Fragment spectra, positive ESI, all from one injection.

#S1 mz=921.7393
575.5632 (999), 576.5289 (857), 904.7747 (323), 903.7497 (133), 622.5112 (115), 650.5280 (110, C39H73NO4P+), 649.5561 (107, C40H76NO3P+•), 621.5205 (105), 311.2062 (72), 293.1884 (35), 339.2254 (25), 886.7859 (25), 312.2170 (23), 861.7046 (21)
Ion formula probably C54H102N2O7P+. Another ion of the same compound would help confirm this. (p = 0.57). RT = 69.3 min

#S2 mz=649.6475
649.6473 (999, precursor), 95.0852 (745, C7H11+), 239.2368 (721, C16H31O+), 109.1009 (589, C8H13+), 297.2784 (563, C19H37O2+), 97.1009 (535, C7H13+), 123.1167 (356, C9H15+), 295.2996 (274, C20H39O+), 323.3311 (251, C22H43O+), 113.1322 (242, C8H17+), 99.1165 (232, C7H15+), 257.2479 (228, C16H33O2+), 137.1325 (216, C10H17+), 111.1166 (194, C8H15+)
Ion formula probably C43H85O3+. Another ion of the same compound would help confirm this. (p = 0.58). RT = 69.3 min

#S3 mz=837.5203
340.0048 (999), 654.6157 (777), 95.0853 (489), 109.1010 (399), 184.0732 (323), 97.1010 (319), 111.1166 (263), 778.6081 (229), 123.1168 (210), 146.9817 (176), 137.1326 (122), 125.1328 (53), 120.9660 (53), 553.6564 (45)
Fragments with one fitting formula: 137.1326 C10H17+, 125.1328 C9H17+, 123.1168 C9H15+, 111.1166 C8H15+, 109.1010 C8H13+, 97.1010 C7H13+, 95.0853 C7H11+. Formula: undetermined. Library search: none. RT = 68.5 min

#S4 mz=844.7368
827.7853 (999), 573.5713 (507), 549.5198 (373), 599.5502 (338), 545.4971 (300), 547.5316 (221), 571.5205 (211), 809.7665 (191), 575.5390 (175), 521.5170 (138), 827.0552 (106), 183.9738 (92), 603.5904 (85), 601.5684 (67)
Ion formula probably C53H98NO6+. RT = 69.2 min

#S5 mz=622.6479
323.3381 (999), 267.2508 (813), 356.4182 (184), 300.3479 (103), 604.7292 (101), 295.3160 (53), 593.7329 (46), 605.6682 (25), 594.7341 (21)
Ion formula probably C41H84NO2+. A better scan would help confirm this. Much of the strong signal is not assigned to this ion. RT = 67.5 min

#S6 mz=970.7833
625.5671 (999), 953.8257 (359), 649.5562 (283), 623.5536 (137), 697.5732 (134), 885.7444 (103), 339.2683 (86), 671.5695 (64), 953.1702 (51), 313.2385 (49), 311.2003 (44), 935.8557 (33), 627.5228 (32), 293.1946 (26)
Ion formula probably C63H104NO6+. RT = 69.4 min

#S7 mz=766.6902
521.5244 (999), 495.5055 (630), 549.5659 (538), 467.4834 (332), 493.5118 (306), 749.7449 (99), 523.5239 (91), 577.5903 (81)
Composition C47H92NO6+; not identified further. A better scan would help confirm this. RT = 68.5 min

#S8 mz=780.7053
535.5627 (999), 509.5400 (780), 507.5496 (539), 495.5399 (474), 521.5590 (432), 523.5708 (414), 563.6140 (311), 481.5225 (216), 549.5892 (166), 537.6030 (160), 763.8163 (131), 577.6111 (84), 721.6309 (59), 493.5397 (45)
Composition C48H94NO6+; not identified further. A better scan would help confirm this. RT = 69.1 min

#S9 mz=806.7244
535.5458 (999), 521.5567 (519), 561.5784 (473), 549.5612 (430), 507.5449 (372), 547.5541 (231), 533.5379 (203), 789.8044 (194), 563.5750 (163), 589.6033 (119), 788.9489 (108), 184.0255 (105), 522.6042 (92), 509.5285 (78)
Ion formula probably C50H96NO6+. A better scan would help confirm this. RT = 69.2 min

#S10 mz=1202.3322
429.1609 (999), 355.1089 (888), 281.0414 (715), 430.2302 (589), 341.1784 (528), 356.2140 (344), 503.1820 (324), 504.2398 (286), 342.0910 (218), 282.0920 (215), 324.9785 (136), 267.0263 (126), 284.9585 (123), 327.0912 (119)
Reads as siloxane background ion. A better scan would help confirm this. (p = 0.93). RT = 69.5 min

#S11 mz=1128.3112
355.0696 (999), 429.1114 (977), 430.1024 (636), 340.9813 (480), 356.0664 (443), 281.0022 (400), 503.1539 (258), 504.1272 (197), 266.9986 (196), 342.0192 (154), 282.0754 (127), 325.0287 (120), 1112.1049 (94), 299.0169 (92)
Reads as siloxane background ion. A better scan would help confirm this. (p = 0.93). RT = 68.9 min

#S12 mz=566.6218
566.6265 (999, precursor), 300.3261 (785, C19H42NO+), 282.3155 (294, C19H40N+), 536.5763 (225, C36H74NO+ loss of C2H6), 370.3676 (160), 520.5808 (141, C36H74N+ loss of C2H6O), 298.3105 (119, C19H40NO+), 267.2682 (107, C18H35O+), 310.3098 (72), 300.2888 (69), 296.3314 (68, C20H42N+), 282.2790 (65), 352.3575 (63), 97.1009 (61, C7H13+)
Ion formula probably C38H80NO+. A better scan would help confirm this. (p = 0.68). RT = 67.5 min

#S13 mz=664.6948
496.2690 (999), 296.3311 (833, C20H42N+), 268.2998 (699, C18H38N+), 646.6859 (589, C44H88NO+ loss of H2O), 552.3323 (544), 495.2661 (398), 368.3892 (256, C24H50NO+), 396.4201 (213, C26H54NO+), 440.2063 (141), 439.2032 (123), 551.3275 (122), 608.3949 (104), 314.3412 (87, C20H44NO+), 286.3109 (86, C18H40NO+)
Likely formula C44H89NO2 ([M+H]+, ion C44H90NO2+). (p = 0.74). RT = 68.3 min

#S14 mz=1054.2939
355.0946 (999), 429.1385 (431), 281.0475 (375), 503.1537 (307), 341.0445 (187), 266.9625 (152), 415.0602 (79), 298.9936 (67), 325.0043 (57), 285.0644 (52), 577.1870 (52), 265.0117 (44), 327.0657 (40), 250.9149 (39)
Reads as siloxane background ion. A better scan would help confirm this. (p = 0.93). RT = 68.2 min

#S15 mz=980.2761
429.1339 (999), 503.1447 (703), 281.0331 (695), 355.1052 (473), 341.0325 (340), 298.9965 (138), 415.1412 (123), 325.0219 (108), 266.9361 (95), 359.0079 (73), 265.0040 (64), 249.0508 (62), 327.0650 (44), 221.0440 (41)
Reads as siloxane background ion. A better scan would help confirm this. (p = 0.93). RT = 67.4 min

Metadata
Species: Homo sapiens
Acquired on: LTQ Orbitrap Velos
Time: 0 hours
Material: Calu-3 2B4 cells
Method: lipidomics, positive mode
Treatment: mock infection
Study: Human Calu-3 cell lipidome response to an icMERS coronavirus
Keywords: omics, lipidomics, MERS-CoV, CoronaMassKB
